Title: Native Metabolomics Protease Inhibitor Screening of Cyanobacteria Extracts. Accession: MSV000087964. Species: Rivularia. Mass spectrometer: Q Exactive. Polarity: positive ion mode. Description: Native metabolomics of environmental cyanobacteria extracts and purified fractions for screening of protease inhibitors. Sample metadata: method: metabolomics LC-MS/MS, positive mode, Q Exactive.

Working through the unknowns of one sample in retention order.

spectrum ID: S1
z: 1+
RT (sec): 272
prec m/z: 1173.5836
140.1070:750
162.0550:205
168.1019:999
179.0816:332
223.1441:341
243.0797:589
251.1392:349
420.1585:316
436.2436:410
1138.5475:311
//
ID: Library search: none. No confident formula. Losses from the precursor: H2O + NH3 to 1138.5475. Fragments with one fitting formula: 140.1070 C8H14NO+.

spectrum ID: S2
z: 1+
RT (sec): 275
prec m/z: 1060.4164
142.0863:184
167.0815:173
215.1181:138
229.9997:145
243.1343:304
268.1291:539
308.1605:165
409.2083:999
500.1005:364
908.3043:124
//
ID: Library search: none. No confident formula. Fragments with one fitting formula: 167.0815 C8H11N2O2+, 142.0863 C7H12NO2+.

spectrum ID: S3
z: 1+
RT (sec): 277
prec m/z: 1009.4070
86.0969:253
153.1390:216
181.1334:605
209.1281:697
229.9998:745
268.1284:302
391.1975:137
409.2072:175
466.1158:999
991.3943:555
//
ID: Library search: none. No confident formula. Losses from the precursor: H2O to 991.3943. Fragments with one fitting formula: 153.1390 C9H17N2+, 86.0969 C5H12N+. Often a marker: 86.0969 (leucine or isoleucine immonium); isomers are possible.

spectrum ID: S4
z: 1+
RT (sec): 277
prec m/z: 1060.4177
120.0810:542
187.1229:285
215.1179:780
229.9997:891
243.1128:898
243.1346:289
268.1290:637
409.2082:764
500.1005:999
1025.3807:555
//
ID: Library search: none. No confident formula. Losses from the precursor: H2O + NH3 to 1025.3807. Fragments with one fitting formula: 120.0810 C8H10N+. Often a marker: 120.0810 (phenylalanine immonium); isomers are possible.

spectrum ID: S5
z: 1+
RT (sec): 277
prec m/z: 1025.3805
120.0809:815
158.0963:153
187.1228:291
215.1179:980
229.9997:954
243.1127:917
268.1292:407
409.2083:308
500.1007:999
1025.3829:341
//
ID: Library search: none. No confident formula. Fragments with one fitting formula: 158.0963 C11H12N+, 120.0809 C8H10N+. Often a marker: 120.0809 (phenylalanine immonium); isomers are possible.

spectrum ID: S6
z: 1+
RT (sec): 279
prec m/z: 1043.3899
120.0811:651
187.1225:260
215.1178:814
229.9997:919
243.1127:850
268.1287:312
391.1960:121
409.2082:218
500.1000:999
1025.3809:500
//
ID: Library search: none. No confident formula. Losses from the precursor: H2O to 1025.3809. Fragments with one fitting formula: 120.0811 C8H10N+. Often a marker: 120.0811 (phenylalanine immonium); isomers are possible.

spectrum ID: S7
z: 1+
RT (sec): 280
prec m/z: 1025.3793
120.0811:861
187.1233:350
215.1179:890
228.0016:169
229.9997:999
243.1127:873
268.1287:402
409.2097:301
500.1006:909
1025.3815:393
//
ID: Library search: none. No confident formula. Fragments with one fitting formula: 120.0811 C8H10N+. Often a marker: 120.0811 (phenylalanine immonium); isomers are possible.

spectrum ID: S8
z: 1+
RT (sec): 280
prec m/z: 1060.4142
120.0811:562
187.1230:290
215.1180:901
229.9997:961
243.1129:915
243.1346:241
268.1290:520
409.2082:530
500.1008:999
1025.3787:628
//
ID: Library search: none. No confident formula. Losses from the precursor: H2O + NH3 to 1025.3787. Fragments with one fitting formula: 120.0811 C8H10N+. Often a marker: 120.0811 (phenylalanine immonium); isomers are possible.

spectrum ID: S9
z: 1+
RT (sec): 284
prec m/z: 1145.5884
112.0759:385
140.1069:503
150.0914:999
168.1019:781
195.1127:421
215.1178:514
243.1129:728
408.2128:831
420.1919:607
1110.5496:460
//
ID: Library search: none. No confident formula. Losses from the precursor: H2O + NH3 to 1110.5496. Fragments with one fitting formula: 150.0914 C9H12NO+, 140.1069 C8H14NO+, 112.0759 C6H10NO+.

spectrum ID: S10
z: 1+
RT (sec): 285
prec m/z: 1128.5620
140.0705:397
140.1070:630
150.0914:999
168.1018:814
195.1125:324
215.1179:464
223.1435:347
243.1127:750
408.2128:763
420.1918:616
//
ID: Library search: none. No confident formula. Fragments with one fitting formula: 150.0914 C9H12NO+, 140.1070 C8H14NO+, 140.0705 C7H10NO2+.

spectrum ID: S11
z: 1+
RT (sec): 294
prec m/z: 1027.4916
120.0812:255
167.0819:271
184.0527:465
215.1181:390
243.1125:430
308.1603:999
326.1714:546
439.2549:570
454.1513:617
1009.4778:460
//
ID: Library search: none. No confident formula. Fragments with one fitting formula: 167.0819 C8H11N2O2+, 120.0812 C8H10N+. Often a marker: 120.0812 (phenylalanine immonium); isomers are possible.

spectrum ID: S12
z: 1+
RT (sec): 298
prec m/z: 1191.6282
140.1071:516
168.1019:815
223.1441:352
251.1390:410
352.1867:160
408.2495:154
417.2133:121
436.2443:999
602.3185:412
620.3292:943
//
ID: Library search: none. No confident formula. Fragments with one fitting formula: 140.1071 C8H14NO+.

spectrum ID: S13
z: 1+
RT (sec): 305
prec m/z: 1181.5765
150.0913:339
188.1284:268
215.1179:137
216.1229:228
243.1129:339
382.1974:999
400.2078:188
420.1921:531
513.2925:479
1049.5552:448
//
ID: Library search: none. No confident formula. Fragments with one fitting formula: 150.0913 C9H12NO+.

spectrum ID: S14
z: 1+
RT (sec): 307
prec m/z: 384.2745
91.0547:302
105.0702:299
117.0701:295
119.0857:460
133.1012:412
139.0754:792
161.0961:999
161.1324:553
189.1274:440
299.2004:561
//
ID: A weak lead: FA 20:4;O3 methyl ester, C21H34O5, [M+NH4]+.
Fragment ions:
  299.2004 C20H27O2+ loss of CH11NO3
  189.1274 C13H17O+
  161.1324 C12H17+
  161.0961 C11H13O+
  139.0754 C8H11O2+
  133.1012 C10H13+
  119.0857 C9H11+
  117.0701 C9H9+
  105.0702 C8H9+
  91.0547 C7H7+

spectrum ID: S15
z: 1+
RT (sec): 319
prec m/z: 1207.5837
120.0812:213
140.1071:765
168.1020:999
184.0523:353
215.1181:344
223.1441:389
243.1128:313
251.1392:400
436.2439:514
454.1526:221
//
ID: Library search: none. No confident formula. Fragments with one fitting formula: 140.1071 C8H14NO+, 120.0812 C8H10N+. Often a marker: 120.0812 (phenylalanine immonium); isomers are possible.
